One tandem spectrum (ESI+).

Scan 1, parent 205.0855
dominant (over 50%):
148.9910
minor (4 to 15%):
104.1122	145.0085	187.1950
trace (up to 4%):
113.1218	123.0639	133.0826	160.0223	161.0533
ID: Ion formula C12H13O3+; adduct and structure open. This scan alone may not settle the call. Some main peaks are unassigned, so the spectrum may be mixed. Eluted at 32.3 min.

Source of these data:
Acquired on: LTQ Velos ETD
This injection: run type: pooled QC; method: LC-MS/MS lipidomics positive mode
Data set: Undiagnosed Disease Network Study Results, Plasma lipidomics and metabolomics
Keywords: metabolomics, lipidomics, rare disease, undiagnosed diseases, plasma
